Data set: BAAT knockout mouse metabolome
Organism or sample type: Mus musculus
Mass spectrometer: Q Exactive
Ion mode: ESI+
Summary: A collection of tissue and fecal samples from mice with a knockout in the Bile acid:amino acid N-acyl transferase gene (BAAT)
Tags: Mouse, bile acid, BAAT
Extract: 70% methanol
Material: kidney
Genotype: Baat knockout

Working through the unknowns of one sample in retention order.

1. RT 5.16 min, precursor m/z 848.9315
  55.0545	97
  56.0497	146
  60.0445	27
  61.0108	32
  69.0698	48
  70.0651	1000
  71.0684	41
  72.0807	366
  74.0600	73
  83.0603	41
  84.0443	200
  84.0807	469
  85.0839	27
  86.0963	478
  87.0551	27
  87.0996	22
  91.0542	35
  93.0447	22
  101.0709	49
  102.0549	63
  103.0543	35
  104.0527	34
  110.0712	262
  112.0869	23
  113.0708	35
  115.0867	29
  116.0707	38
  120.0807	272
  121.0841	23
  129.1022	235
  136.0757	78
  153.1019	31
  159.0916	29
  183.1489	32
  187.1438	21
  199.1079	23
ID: Small ions: 136.0757 C8H10NO+, 129.1022 C6H13N2O+, 120.0807 C8H10N+, 110.0712 C5H8N3+, 102.0549 C4H8NO2+, 86.0963 C5H12N+, 84.0807 C5H10N+, 84.0443 C4H6NO+, 74.0600 C3H8NO+, 72.0807 C4H10N+, 70.0651 C4H8N+, 56.0497 C3H6N+, 55.0545 C4H7+.

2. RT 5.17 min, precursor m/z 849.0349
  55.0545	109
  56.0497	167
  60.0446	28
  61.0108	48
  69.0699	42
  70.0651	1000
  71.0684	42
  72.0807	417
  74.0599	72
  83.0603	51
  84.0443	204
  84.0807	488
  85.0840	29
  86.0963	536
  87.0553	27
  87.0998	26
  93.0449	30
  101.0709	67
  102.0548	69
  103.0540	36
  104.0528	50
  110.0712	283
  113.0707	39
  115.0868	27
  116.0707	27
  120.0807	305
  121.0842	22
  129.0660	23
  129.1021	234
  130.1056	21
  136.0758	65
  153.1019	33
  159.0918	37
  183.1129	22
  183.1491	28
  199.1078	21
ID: Small ions: 136.0758 C8H10NO+, 129.1021 C6H13N2O+, 120.0807 C8H10N+, 110.0712 C5H8N3+, 102.0548 C4H8NO2+, 101.0709 C4H9N2O+, 86.0963 C5H12N+, 84.0807 C5H10N+, 84.0443 C4H6NO+, 83.0603 C4H7N2+, 74.0599 C3H8NO+, 72.0807 C4H10N+, 70.0651 C4H8N+, 56.0497 C3H6N+, 55.0545 C4H7+.

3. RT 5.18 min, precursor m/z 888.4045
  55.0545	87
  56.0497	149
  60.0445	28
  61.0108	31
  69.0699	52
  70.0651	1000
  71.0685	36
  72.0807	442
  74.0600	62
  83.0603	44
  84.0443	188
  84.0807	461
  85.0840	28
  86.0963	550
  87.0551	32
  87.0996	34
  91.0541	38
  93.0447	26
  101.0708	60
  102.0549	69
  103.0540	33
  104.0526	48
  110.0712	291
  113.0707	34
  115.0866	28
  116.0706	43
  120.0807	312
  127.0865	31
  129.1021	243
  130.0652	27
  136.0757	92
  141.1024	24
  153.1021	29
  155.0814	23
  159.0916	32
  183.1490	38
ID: Small ions: 136.0757 C8H10NO+, 129.1021 C6H13N2O+, 120.0807 C8H10N+, 110.0712 C5H8N3+, 102.0549 C4H8NO2+, 101.0708 C4H9N2O+, 86.0963 C5H12N+, 84.0807 C5H10N+, 84.0443 C4H6NO+, 74.0600 C3H8NO+, 72.0807 C4H10N+, 70.0651 C4H8N+, 69.0699 C5H9+, 56.0497 C3H6N+, 55.0545 C4H7+.

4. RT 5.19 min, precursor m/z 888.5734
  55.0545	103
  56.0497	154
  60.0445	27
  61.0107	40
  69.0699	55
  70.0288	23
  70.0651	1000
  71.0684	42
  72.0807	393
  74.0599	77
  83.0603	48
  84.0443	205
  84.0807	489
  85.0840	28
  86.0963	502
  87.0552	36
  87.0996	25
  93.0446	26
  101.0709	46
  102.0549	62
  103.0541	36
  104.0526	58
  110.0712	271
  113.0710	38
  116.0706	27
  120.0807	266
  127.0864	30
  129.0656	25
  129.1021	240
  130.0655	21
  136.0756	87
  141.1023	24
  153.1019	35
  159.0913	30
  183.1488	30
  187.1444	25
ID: Small ions: 136.0756 C8H10NO+, 129.1021 C6H13N2O+, 120.0807 C8H10N+, 110.0712 C5H8N3+, 102.0549 C4H8NO2+, 86.0963 C5H12N+, 84.0807 C5H10N+, 84.0443 C4H6NO+, 74.0599 C3H8NO+, 72.0807 C4H10N+, 70.0651 C4H8N+, 69.0699 C5H9+, 56.0497 C3H6N+, 55.0545 C4H7+.

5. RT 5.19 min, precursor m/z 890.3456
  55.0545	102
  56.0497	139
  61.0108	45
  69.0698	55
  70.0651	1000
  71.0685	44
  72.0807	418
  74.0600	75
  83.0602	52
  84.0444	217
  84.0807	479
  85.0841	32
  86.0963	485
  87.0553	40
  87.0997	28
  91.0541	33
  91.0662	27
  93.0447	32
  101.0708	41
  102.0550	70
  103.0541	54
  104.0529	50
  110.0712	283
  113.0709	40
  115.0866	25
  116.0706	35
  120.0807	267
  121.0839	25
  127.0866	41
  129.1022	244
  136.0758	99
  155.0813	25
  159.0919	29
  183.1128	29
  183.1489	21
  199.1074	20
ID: Small ions: 136.0758 C8H10NO+, 129.1022 C6H13N2O+, 120.0807 C8H10N+, 110.0712 C5H8N3+, 103.0541 C8H7+, 102.0550 C4H8NO2+, 86.0963 C5H12N+, 84.0807 C5H10N+, 84.0444 C4H6NO+, 83.0602 C4H7N2+, 74.0600 C3H8NO+, 72.0807 C4H10N+, 70.0651 C4H8N+, 69.0698 C5H9+, 56.0497 C3H6N+, 55.0545 C4H7+.

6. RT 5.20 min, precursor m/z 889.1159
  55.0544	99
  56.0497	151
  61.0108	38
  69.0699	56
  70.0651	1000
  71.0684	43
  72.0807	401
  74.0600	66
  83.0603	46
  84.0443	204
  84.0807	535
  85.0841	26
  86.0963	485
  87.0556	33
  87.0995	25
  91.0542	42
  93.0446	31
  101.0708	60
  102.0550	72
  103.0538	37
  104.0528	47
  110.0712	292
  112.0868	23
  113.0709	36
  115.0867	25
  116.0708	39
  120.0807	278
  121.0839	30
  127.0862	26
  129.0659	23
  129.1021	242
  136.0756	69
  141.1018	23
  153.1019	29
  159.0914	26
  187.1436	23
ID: Small ions: 136.0756 C8H10NO+, 129.1021 C6H13N2O+, 120.0807 C8H10N+, 110.0712 C5H8N3+, 102.0550 C4H8NO2+, 101.0708 C4H9N2O+, 86.0963 C5H12N+, 84.0807 C5H10N+, 84.0443 C4H6NO+, 74.0600 C3H8NO+, 72.0807 C4H10N+, 70.0651 C4H8N+, 69.0699 C5H9+, 56.0497 C3H6N+, 55.0544 C4H7+.

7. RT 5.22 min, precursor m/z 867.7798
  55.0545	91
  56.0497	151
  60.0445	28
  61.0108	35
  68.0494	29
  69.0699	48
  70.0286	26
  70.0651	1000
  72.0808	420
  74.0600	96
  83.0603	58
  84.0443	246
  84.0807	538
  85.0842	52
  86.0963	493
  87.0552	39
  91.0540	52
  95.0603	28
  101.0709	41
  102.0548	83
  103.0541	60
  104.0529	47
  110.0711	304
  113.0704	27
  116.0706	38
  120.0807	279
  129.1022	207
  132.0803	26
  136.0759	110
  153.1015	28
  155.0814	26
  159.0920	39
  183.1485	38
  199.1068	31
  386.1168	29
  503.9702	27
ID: Small ions: 136.0759 C8H10NO+, 129.1022 C6H13N2O+, 120.0807 C8H10N+, 110.0711 C5H8N3+, 103.0541 C8H7+, 102.0548 C4H8NO2+, 91.0540 C7H7+, 86.0963 C5H12N+, 84.0807 C5H10N+, 84.0443 C4H6NO+, 83.0603 C4H7N2+, 74.0600 C3H8NO+, 72.0808 C4H10N+, 70.0651 C4H8N+, 56.0497 C3H6N+, 55.0545 C4H7+.

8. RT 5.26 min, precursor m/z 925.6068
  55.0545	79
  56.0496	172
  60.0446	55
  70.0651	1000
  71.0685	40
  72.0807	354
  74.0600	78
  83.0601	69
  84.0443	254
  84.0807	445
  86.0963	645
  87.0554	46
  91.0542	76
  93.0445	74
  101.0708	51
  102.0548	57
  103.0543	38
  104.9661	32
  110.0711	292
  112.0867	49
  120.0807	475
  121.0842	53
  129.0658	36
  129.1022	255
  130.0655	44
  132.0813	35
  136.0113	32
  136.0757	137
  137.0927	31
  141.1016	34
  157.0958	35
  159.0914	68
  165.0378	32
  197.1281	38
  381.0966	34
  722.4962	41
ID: Small ions: 159.0914 C10H11N2+, 136.0757 C8H10NO+, 129.1022 C6H13N2O+, 120.0807 C8H10N+, 110.0711 C5H8N3+, 102.0548 C4H8NO2+, 101.0708 C4H9N2O+, 93.0445 C5H5N2+, 91.0542 C7H7+, 86.0963 C5H12N+, 84.0807 C5H10N+, 84.0443 C4H6NO+, 83.0601 C4H7N2+, 74.0600 C3H8NO+, 72.0807 C4H10N+, 70.0651 C4H8N+, 60.0446 C2H6NO+, 56.0496 C3H6N+, 55.0545 C4H7+.

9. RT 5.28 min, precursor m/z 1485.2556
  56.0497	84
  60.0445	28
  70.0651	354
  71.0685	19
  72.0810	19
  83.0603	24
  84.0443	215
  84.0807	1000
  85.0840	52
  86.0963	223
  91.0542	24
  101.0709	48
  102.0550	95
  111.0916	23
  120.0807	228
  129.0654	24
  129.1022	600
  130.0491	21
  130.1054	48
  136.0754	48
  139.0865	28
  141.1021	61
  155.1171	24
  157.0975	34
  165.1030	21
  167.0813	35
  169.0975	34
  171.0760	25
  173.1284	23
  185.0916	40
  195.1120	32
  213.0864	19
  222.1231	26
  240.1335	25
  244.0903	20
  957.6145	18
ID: Small ions: 141.1021 C7H13N2O+, 129.1022 C6H13N2O+, 120.0807 C8H10N+, 102.0550 C4H8NO2+, 86.0963 C5H12N+, 84.0807 C5H10N+, 84.0443 C4H6NO+, 70.0651 C4H8N+, 56.0497 C3H6N+.

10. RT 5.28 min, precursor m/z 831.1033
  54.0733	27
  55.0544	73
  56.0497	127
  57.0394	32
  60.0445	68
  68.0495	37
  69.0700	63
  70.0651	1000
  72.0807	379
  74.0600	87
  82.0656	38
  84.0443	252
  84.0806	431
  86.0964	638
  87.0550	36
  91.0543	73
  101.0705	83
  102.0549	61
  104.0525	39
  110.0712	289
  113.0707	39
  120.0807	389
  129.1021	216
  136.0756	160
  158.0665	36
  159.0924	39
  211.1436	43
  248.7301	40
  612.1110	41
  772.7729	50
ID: Small ions: 136.0756 C8H10NO+, 129.1021 C6H13N2O+, 120.0807 C8H10N+, 110.0712 C5H8N3+, 102.0549 C4H8NO2+, 101.0705 C4H9N2O+, 91.0543 C7H7+, 86.0964 C5H12N+, 84.0806 C5H10N+, 84.0443 C4H6NO+, 74.0600 C3H8NO+, 72.0807 C4H10N+, 70.0651 C4H8N+, 69.0700 C5H9+, 60.0445 C2H6NO+, 56.0497 C3H6N+, 55.0544 C4H7+.

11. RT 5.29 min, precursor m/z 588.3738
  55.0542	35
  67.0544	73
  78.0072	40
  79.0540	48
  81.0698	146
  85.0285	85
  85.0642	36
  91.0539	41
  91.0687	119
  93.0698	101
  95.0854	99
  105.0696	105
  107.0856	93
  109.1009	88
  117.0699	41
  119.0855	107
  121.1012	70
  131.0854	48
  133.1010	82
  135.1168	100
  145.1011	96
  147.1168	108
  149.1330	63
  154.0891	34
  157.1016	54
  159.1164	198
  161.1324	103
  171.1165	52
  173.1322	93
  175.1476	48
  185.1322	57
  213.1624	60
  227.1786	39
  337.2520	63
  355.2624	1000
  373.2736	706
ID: The ion is C30H54NO10+. Much of the strong signal is not assigned to this ion.

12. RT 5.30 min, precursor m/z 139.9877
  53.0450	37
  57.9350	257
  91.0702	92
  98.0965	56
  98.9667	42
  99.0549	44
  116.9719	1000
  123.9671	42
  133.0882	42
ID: Reads as inorganic or metal-containing ion. A better scan would help confirm this. Confidence 0.78.

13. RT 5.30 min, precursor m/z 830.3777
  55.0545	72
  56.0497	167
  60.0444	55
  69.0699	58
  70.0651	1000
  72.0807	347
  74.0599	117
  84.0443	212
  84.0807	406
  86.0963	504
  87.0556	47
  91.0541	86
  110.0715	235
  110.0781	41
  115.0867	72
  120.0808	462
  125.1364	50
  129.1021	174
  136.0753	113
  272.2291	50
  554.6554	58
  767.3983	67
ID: Small ions: 136.0753 C8H10NO+, 129.1021 C6H13N2O+, 120.0808 C8H10N+, 115.0867 C5H11N2O+, 110.0715 C5H8N3+, 91.0541 C7H7+, 86.0963 C5H12N+, 84.0807 C5H10N+, 84.0443 C4H6NO+, 74.0599 C3H8NO+, 72.0807 C4H10N+, 70.0651 C4H8N+, 69.0699 C5H9+, 60.0444 C2H6NO+, 56.0497 C3H6N+, 55.0545 C4H7+.

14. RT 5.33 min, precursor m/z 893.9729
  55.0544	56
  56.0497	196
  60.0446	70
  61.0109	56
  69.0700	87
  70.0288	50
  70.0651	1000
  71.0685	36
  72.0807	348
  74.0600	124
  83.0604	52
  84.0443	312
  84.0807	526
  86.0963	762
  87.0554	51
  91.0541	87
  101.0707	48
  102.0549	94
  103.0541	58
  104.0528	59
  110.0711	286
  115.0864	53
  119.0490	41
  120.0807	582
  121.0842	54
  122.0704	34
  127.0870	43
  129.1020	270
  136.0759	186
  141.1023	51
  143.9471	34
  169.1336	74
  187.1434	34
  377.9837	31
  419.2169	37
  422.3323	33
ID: Small ions: 169.1336 C9H17N2O+, 141.1023 C7H13N2O+, 136.0759 C8H10NO+, 129.1020 C6H13N2O+, 120.0807 C8H10N+, 115.0864 C5H11N2O+, 110.0711 C5H8N3+, 103.0541 C8H7+, 102.0549 C4H8NO2+, 91.0541 C7H7+, 87.0554 C3H7N2O+, 86.0963 C5H12N+, 84.0807 C5H10N+, 84.0443 C4H6NO+, 83.0604 C4H7N2+, 74.0600 C3H8NO+, 72.0807 C4H10N+, 70.0651 C4H8N+, 69.0700 C5H9+, 60.0446 C2H6NO+, 56.0497 C3H6N+, 55.0544 C4H7+.

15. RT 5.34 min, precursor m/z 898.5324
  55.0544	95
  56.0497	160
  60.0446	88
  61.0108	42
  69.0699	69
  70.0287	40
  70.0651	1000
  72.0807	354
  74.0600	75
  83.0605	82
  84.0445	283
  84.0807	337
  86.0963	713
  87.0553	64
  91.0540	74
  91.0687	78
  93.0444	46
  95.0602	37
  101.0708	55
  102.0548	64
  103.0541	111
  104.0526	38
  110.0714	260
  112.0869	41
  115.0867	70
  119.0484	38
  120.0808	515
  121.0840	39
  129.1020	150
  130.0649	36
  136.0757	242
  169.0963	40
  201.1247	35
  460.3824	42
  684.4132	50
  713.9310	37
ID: Small ions: 136.0757 C8H10NO+, 129.1020 C6H13N2O+, 120.0808 C8H10N+, 115.0867 C5H11N2O+, 110.0714 C5H8N3+, 103.0541 C8H7+, 102.0548 C4H8NO2+, 101.0708 C4H9N2O+, 91.0540 C7H7+, 87.0553 C3H7N2O+, 86.0963 C5H12N+, 84.0807 C5H10N+, 84.0445 C4H6NO+, 83.0605 C4H7N2+, 74.0600 C3H8NO+, 72.0807 C4H10N+, 70.0651 C4H8N+, 69.0699 C5H9+, 60.0446 C2H6NO+, 56.0497 C3H6N+, 55.0544 C4H7+.

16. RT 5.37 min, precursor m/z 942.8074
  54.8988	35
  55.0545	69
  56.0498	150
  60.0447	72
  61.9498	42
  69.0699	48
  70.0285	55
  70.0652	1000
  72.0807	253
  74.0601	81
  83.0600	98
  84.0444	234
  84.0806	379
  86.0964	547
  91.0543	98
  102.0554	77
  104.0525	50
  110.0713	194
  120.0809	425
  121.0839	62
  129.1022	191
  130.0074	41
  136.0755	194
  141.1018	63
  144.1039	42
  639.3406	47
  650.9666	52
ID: Small ions: 141.1018 C7H13N2O+, 136.0755 C8H10NO+, 129.1022 C6H13N2O+, 120.0809 C8H10N+, 110.0713 C5H8N3+, 102.0554 C4H8NO2+, 91.0543 C7H7+, 86.0964 C5H12N+, 84.0806 C5H10N+, 84.0444 C4H6NO+, 83.0600 C4H7N2+, 74.0601 C3H8NO+, 72.0807 C4H10N+, 70.0652 C4H8N+, 70.0285 C3H4NO+, 60.0447 C2H6NO+, 56.0498 C3H6N+, 55.0545 C4H7+.
